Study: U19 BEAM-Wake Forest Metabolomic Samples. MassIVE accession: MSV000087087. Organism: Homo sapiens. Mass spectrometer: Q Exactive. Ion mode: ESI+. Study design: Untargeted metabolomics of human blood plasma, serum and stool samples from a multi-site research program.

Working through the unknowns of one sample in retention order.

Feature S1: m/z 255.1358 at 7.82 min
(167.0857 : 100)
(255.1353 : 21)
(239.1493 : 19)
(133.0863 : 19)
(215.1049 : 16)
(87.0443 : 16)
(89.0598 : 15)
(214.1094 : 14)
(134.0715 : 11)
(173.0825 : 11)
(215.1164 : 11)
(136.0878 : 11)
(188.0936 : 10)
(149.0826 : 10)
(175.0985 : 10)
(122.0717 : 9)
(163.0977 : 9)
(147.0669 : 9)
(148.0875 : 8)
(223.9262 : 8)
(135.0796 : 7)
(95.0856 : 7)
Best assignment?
Best ion formula, uncertain: C13H15N6+. Another ion of the same compound would help confirm this. Much of the strong signal is not assigned to this ion.

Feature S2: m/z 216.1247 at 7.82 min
(216.1245 : 100) C11H14N5+ (precursor)
(134.0716 : 85) C7H8N3+ (C4H6N2 lost)
(175.0984 : 83) C9H11N4+ (C2H3N lost)
(174.0907 : 74) C9H10N4+•
(173.0826 : 40) C9H9N4+ (C2H5N lost)
(176.0938 : 38) C8H10N5+ (C3H4 lost)
(135.0669 : 33) C6H7N4+ (C5H7N lost)
(97.0760 : 32) C5H9N2+
(122.0717 : 30) C6H8N3+ (C5H6N2 lost)
(107.0606 : 28) C6H7N2+
(135.0795 : 27) C7H9N3+•
(149.0825 : 27) C7H9N4+ (C4H5N lost)
(136.0872 : 26) C7H10N3+ (C4H4N2 lost)
(81.0448 : 24) C4H5N2+
(148.0870 : 23) C8H10N3+ (C3H4N2 lost)
(176.1068 : 23) C9H12N4+•
(95.0604 : 21) C5H7N2+
(133.0639 : 21) C7H7N3+•
(200.1064 : 20) C11H12N4+•
(200.0935 : 20) C10H10N5+ (CH4 lost)
(174.0781 : 17) C8H8N5+ (C3H6 lost)
(91.8876 : 17)
What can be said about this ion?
Ion formula C11H14N5+; adduct and structure open. This scan alone may not settle the call. Confidence 0.96.

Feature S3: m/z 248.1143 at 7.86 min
(161.0822 : 100) C8H9N4+ (C3H5NO2 lost)
(179.0930 : 72) C8H11N4O+ (C3H3NO lost)
(137.0825 : 61) C6H9N4+
(220.1195 : 24) C10H14N5O+ (CO lost)
(124.0871 : 12) C6H10N3+
(202.1092 : 11) C10H12N5+ (CH2O2 lost)
(207.0878 : 9) C9H11N4O2+ (C2H3N lost)
(162.0855 : 9)
(120.0559 : 8) C6H6N3+
(165.0774 : 7) C7H9N4O+ (C4H5NO lost)
(112.0872 : 7) C5H10N3+
(180.0963 : 6)
(205.1196 : 5)
(95.0603 : 4) C5H7N2+
(97.0761 : 4)
(138.0860 : 4)
What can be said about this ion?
Best ion formula, uncertain: C11H14N5O2+. Confidence 0.61.

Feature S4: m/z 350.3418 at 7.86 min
(350.3418 : 100) C23H44NO+ (precursor)
(86.0965 : 11) C5H12N+
(69.0702 : 4) C5H9+
(91.8876 : 3)
(112.0757 : 2) C6H10NO+
(268.7042 : 2)
(182.2037 : 2)
(201.7957 : 2)
(135.0231 : 2)
(83.0858 : 2) C6H11+
(148.8213 : 1)
(72.9311 : 1)
What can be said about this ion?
Best ion formula, uncertain: C23H44NO+. Confidence 0.88.

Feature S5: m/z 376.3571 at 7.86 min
(376.3576 : 100) C25H46NO+ (precursor)
(86.0965 : 17) C5H12N+
(69.0702 : 10) C5H9+
(112.0758 : 9) C6H10NO+
(91.8891 : 7)
(84.0808 : 6) C5H10N+
(95.0856 : 4) C7H11+
(71.0856 : 4) C5H11+
(232.2387 : 4)
(213.0335 : 4)
(372.7564 : 4)
(325.2048 : 4)
(81.0700 : 4) C6H9+
(196.2101 : 4)
(123.9711 : 4)
Best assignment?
A weak lead: FA 20:2 amide of piperidine, C25H45NO, [M+H]+. Confidence 0.51.

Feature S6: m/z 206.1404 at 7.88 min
(137.0825 : 100) C6H9N4+ (C4H7N lost)
(179.0928 : 46)
(165.1138 : 40) C8H13N4+ (C2H3N lost)
(206.1402 : 33) C10H16N5+ (precursor)
(161.0823 : 30) C8H9N4+ (C2H7N lost)
(73.0651 : 28)
(164.0935 : 27) C7H10N5+ (C3H6 lost)
(95.0604 : 26) C5H7N2+
(115.9642 : 22)
(189.1143 : 21) C10H13N4+ (NH3 lost)
(112.0870 : 21) C5H10N3+ (C5H6N2 lost)
(109.0761 : 20) C6H9N2+ (C4H7N3 lost)
(122.0715 : 19) C6H8N3+ (C4H8N2 lost)
(124.0872 : 18) C6H10N3+ (C4H6N2 lost)
(163.0978 : 18) C8H11N4+ (C2H5N lost)
(97.0760 : 18) C5H9N2+
(138.1029 : 17) C7H12N3+ (C3H4N2 lost)
(148.0872 : 16) C8H10N3+ (C2H6N2 lost)
(81.0449 : 15) C4H5N2+
(136.0873 : 15) C7H10N3+ (C3H6N2 lost)
(123.0919 : 15) C7H11N2+ (C3H5N3 lost)
(56.0500 : 14) C3H6N+
Identity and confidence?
Best ion formula, uncertain: C10H16N5+. Confidence 0.68.

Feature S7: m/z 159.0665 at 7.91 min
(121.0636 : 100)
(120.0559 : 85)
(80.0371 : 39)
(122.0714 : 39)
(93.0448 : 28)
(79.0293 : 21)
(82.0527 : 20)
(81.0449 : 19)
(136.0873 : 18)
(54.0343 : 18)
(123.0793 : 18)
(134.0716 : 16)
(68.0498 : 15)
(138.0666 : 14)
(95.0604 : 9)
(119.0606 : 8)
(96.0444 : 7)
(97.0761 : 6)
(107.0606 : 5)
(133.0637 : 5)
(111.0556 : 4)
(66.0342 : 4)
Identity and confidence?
Best ion formula, uncertain: C8H7N4+. Another ion of the same compound would help confirm this.

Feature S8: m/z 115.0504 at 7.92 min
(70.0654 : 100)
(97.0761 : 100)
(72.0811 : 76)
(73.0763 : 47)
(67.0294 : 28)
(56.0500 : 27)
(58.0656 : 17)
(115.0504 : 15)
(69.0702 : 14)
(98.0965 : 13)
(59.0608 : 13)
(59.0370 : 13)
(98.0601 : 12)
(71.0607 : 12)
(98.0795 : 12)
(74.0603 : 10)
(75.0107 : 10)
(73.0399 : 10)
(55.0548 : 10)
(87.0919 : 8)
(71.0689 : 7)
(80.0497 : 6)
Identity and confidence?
Best ion formula, uncertain: C4H7N2O2+. This spectrum alone may not be enough to confirm it. Much of the strong signal is not assigned to this ion.
